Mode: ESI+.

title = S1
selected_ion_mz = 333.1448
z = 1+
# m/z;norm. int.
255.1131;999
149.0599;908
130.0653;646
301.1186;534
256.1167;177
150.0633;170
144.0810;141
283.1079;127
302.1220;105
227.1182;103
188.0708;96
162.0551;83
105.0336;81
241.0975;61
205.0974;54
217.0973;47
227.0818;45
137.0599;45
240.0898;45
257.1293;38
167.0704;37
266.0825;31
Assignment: C17H21N2O5+; most likely C17H20N2O5 as [M+H]+. No structure assigned. This scan alone may not settle the call. (p = 0.90). Elutes at 3.1 min.
Peak assignments: 105.0336 = C7H5O+ | 130.0653 = C9H8N+ | 137.0599 = C8H9O2+ | 144.0810 = C10H10N+ | 149.0599 = C9H9O2+ | 162.0551 = C9H8NO2+ | 188.0708 = C11H10NO2+ | 205.0974 = C11H13N2O2+ | 217.0973 = C12H13N2O2+ | 227.0818 = C13H11N2O2+ | 227.1182 = C14H15N2O+ | 241.0975 = C14H13N2O2+ (loss of C3H8O3) | 255.1131 = C15H15N2O2+ (loss of C2H6O3) | 283.1079 = C16H15N2O3+ (loss of CH6O2) | 301.1186 = C16H17N2O4+ (loss of CH4O)

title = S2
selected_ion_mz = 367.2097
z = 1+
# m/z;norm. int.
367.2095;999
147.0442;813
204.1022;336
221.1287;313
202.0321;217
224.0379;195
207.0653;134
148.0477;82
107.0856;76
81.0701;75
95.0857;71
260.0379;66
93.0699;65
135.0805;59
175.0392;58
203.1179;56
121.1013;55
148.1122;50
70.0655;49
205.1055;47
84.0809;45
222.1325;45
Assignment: Tentative composition C18H32NaO6+. This spectrum alone may not be enough to confirm it. Elutes at 3.1 min.

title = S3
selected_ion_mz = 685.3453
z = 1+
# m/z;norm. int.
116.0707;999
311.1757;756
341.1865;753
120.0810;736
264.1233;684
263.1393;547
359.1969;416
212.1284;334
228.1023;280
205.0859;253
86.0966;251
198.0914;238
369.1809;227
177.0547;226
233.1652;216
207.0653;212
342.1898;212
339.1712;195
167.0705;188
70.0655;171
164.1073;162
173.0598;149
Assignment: Tentative composition C35H49N4O10+. (p = 0.52). Elutes at 3.1 min.
Peak assignments: 70.0655 = C4H8N+ | 86.0966 = C5H12N+ | 116.0707 = C5H10NO2+ | 120.0810 = C8H10N+ | 164.1073 = C10H14NO+ | 167.0705 = C9H11O3+ | 173.0598 = C11H9O2+ | 177.0547 = C10H9O3+ | 198.0914 = C13H12NO+ | 205.0859 = C12H13O3+ | 207.0653 = C11H11O4+ | 212.1284 = C11H18NO3+ | 228.1023 = C14H14NO2+ | 233.1652 = C14H21N2O+ | 263.1393 = C14H19N2O3+ | 264.1233 = C14H18NO4+ | 311.1757 = C19H23N2O2+ | 339.1712 = C20H23N2O3+ | 341.1865 = C20H25N2O3+ | 359.1969 = C20H27N2O4+ | 369.1809 = C21H25N2O4+

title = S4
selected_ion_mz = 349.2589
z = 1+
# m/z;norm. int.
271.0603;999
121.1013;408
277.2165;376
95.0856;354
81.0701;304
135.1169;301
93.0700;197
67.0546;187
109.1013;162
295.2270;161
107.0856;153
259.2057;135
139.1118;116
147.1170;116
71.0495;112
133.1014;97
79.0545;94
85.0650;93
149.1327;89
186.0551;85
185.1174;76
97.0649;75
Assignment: C18H37O6+; most likely C18H36O6 as [M+H]+. No structure assigned. Class: Fatty Acyls. (p = 0.95). Elutes at 3.1 min.
Chance of each structure for C18H36O6 [M+H]+: 9,10,12,13-Tetrahydroxyoctadecanoic acid, CCCCCC(O)C(O)CC(O)C(O)CCCCCCCC(=O)O: 19% | O=C(O)CCCCCCCC(O)CCC(O)C(O)CCCCCO (in silico): 5% | none of these: 76%
Peak assignments: 67.0546 = C5H7+ | 71.0495 = C4H7O+ | 79.0545 = C6H7+ | 81.0701 = C6H9+ | 85.0650 = C5H9O+ | 93.0700 = C7H9+ | 95.0856 = C7H11+ | 97.0649 = C6H9O+ | 107.0856 = C8H11+ | 109.1013 = C8H13+ | 121.1013 = C9H13+ | 133.1014 = C10H13+ | 135.1169 = C10H15+ | 139.1118 = C9H15O+ | 147.1170 = C11H15+ | 149.1327 = C11H17+ | 185.1174 = C10H17O3+ | 259.2057 = C18H27O+ (loss of H10O5) | 277.2165 = C18H29O2+ (loss of H8O4) | 295.2270 = C18H31O3+ (loss of 3 H2O)

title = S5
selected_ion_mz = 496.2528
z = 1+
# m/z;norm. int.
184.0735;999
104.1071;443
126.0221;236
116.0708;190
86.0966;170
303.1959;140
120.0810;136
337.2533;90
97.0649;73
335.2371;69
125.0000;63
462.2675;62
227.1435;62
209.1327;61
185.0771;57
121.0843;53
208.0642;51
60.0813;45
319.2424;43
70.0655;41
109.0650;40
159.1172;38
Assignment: By mass alone: 120.0810 C8H10N+, 116.0708 C5H10NO2+, 104.1071 C5H14NO+, 97.0649 C6H9O+, 86.0966 C5H12N+. Often a marker: 104.1071 (choline); isomers are possible. Tentative formulas, best first: C29H38NO4S+ (score 0.09, explains 86%). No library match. Elutes at 3.1 min.

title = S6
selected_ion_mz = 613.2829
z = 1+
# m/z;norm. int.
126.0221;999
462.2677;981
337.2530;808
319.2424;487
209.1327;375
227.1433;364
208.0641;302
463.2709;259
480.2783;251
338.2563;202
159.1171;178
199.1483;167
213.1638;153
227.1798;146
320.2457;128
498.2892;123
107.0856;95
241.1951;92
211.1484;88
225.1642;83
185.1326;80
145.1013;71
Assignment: Tentatively 3-Sulfocholyltaurine, CC(CCC(=O)NCCS(=O)(=O)O)C1CCC2C3C(O)CC4CC(OS(=O)(=O)O)CCC4(C)C3CC(O)C12C or a related isomer (C26H45NO10S2, [M+NH4]+). Class: Steroids and steroid derivatives. (p = 0.52). Elutes at 3.1 min.
Chance of each structure for C26H45NO10S2 [M+NH4]+: 3-Sulfocholyltaurine, CC(CCC(=O)NCCS(=O)(=O)O)C1CCC2C3C(O)CC4CC(OS(=O)(=O)O)CCC4(C)C3CC(O)C12C: 36% | CC(CCC(=O)NCCS(=O)(=O)O)C1CCC2C3C(OS(=O)(=O)O)CC4CC(O)CCC4(C)C3CC(O)C12C: 10% | none of these: 54%
Peak assignments: 107.0856 = C8H11+ | 126.0221 = C2H8NO3S+ | 145.1013 = C11H13+ | 159.1171 = C12H15+ | 185.1326 = C14H17+ | 199.1483 = C15H19+ | 208.0641 = C7H14NO4S+ | 211.1484 = C16H19+ | 213.1638 = C16H21+ | 225.1642 = C17H21+ | 227.1433 = C16H19O+ | 227.1798 = C17H23+ | 241.1951 = C18H25+

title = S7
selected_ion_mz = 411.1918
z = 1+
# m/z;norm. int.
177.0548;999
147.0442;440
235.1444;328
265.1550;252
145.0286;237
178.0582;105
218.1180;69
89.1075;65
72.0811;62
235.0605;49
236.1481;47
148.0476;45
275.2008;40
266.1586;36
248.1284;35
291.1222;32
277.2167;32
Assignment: [M+H]+ of C23H26N2O5, probably COc1cc(C=CC(=O)NCCCCNC(=O)C=Cc2ccc(O)cc2)ccc1O. Class: Cinnamic acids and derivatives. (p = 0.72). Elutes at 3.1 min.
Chance of each structure for C23H26N2O5 [M+H]+: COc1cc(C=CC(=O)NCCCCNC(=O)C=Cc2ccc(O)cc2)ccc1O: 72% | Coumaroyl feruloylputrescine, COc1cc(C=CC(=O)N(CCCCN)C(=O)C=Cc2ccc(O)cc2)ccc1O: 4% | none of these: 24%
Peak assignments: 72.0811 = C4H10N+ | 89.1075 = C4H13N2+ | 145.0286 = C9H5O2+ | 147.0442 = C9H7O2+ coumaroyl acylium | 177.0548 = C10H9O3+ feruloyl acylium | 218.1180 = C13H16NO2+ | 235.0605 = C12H11O5+ | 235.1444 = C13H19N2O2+ | 265.1550 = C14H21N2O3+

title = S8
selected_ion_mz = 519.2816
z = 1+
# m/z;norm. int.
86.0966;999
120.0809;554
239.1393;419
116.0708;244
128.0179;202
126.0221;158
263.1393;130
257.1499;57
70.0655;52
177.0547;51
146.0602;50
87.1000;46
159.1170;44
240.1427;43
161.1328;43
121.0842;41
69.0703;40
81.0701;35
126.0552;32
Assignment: Tentative composition C26H39N4O7+. (p = 0.80). Elutes at 3.1 min.
Peak assignments: 70.0655 = C4H8N+ | 86.0966 = C5H12N+ | 116.0708 = C5H10NO2+ | 120.0809 = C8H10N+ | 146.0602 = C9H8NO+ | 159.1170 = C12H15+ | 161.1328 = C12H17+ | 177.0547 = C10H9O3+ | 239.1393 = C12H19N2O3+ | 257.1499 = C12H21N2O4+ | 263.1393 = C14H19N2O3+

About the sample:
Sample origin: Mus musculus
Instrument: Q Exactive
Method: C18 positive mode DDA Q Exactive
Material: feces
Data set: Maternal Infant Mouse Antibiotics
Keywords: antibiotics, milk
